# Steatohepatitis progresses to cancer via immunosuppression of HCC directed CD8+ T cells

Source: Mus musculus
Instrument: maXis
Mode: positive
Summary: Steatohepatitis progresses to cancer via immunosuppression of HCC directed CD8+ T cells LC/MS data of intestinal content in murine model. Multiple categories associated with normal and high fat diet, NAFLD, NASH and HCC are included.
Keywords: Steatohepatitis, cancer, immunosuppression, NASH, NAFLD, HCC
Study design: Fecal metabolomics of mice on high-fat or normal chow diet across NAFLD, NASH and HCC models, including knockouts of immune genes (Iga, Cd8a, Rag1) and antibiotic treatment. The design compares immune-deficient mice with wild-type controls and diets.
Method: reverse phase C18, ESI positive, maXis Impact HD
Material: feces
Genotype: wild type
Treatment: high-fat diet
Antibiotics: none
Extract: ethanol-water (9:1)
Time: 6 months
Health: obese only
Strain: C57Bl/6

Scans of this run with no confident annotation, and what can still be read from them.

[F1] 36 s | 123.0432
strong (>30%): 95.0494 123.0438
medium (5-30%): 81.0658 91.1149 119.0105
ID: C7H7O2+; most likely C7H6O2 as [M+H]+. No structure assigned. Estimated probability 0.77.
Structure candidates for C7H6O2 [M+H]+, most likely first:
- 3-Hydroxybenzaldehyde, O=Cc1cccc(O)c1 34%
- 4-hydroxybenzaldehyde, O=Cc1ccc(O)cc1 8%
- none of these 58%
Peaks:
- 95.0494 C6H7O+ (loss of CO)
- 123.0438 C7H7O2+ precursor

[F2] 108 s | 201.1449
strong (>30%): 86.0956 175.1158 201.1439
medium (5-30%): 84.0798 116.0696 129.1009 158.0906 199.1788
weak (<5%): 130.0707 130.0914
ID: No formula scored well. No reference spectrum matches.

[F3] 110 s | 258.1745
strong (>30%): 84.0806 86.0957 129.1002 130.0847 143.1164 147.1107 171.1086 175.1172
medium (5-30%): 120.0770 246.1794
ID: Small ions: 86.0957 C5H12N+, 84.0806 C5H10N+. Commonly read as 86.0957 (leucine or isoleucine immonium), 84.0806 (lysine or pipecolate immonium), though other structures fit. No formula scored well. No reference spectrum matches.

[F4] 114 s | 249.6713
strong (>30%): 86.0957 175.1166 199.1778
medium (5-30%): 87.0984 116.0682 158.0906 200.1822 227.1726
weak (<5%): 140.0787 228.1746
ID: No formula scored well. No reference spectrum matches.

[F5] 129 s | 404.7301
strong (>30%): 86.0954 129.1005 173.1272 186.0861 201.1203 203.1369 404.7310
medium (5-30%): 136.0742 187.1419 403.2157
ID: Small ions: 86.0954 C5H12N+. Commonly read as 86.0954 (leucine or isoleucine immonium), though other structures fit. No formula scored well. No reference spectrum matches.

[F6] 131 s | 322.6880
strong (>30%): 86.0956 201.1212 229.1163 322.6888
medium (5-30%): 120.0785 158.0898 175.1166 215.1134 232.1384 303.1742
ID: Small ions: 86.0956 C5H12N+. Commonly read as 86.0956 (leucine or isoleucine immonium), though other structures fit. No formula scored well. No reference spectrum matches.

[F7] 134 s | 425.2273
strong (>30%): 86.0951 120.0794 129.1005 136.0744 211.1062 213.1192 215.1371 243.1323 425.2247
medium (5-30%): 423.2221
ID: Possibly a dimer of the ion at 213.1192. Small ions: 86.0951 C5H12N+. Commonly read as 86.0951 (leucine or isoleucine immonium), though other structures fit. Candidate ion formulas, none certain: C21H33N2O7+ (score 0.20, explains 79%). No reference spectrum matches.

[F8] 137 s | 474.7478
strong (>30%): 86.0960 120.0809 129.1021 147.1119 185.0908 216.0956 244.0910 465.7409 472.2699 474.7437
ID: Small ions: 129.1021 C6H13N2O+, 86.0960 C5H12N+. Commonly read as 86.0960 (leucine or isoleucine immonium), though other structures fit. No formula scored well. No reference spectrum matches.

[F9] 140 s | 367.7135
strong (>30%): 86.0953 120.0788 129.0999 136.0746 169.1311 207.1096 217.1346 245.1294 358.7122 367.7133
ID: Small ions: 86.0953 C5H12N+. Commonly read as 86.0953 (leucine or isoleucine immonium), though other structures fit. No formula scored well. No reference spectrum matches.

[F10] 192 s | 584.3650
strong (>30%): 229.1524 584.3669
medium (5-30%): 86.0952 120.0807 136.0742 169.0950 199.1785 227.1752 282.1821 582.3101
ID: Small ions: 86.0952 C5H12N+. Commonly read as 86.0952 (leucine or isoleucine immonium), though other structures fit. No formula scored well. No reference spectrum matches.

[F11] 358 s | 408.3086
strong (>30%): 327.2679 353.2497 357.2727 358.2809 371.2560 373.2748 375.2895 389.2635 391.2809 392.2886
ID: Ion formula probably C24H42NO4+.

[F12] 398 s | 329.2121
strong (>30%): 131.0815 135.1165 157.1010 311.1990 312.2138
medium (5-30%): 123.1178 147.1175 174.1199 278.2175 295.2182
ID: Precursor loses H2O to 311.1990. Small ions: 135.1165 C10H15+. No formula scored well. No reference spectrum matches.

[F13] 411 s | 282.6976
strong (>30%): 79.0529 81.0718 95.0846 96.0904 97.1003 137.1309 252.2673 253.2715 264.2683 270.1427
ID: No formula scored well. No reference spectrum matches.

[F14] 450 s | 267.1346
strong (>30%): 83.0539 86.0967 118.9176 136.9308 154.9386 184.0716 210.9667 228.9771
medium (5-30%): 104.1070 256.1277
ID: Small ions: 104.1070 C5H14NO+, 86.0967 C5H12N+. Commonly read as 104.1070 (choline), though other structures fit. No formula scored well. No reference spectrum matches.

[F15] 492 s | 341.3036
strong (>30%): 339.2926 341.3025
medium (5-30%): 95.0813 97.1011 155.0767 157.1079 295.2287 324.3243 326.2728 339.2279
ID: Small ions: 97.1011 C7H13+. No formula scored well. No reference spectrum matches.
